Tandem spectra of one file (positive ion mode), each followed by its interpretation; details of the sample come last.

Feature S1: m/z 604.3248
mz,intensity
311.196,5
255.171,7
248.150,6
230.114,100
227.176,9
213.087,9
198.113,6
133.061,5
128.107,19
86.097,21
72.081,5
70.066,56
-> Low-mass fragments fit 128.107 C7H14NO+, 86.097 C5H12N+. It comes off at 4.8 min.

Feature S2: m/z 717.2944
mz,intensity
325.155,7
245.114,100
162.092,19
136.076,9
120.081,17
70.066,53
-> Low-mass fragments fit 136.076 C8H10NO+, 120.081 C8H10N+. It comes off at 5.3 min.

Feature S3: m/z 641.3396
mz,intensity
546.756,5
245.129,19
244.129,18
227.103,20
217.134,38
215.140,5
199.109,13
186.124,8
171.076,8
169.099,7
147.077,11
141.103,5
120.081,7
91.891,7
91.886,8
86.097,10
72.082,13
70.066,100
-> Low-mass fragments fit 147.077 C5H11N2O3+, 141.103 C7H13N2O+, 120.081 C8H10N+. It comes off at 5.5 min.

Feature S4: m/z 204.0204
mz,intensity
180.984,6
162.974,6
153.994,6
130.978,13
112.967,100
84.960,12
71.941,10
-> Likely inorganic or metal-containing ion. It comes off at 14.0 min.

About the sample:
Instrument: Q Exactive
Extract: methanol-water 1:1
Treatment: chemical mixture added
Time: 0 h
Run type: medium control
Method: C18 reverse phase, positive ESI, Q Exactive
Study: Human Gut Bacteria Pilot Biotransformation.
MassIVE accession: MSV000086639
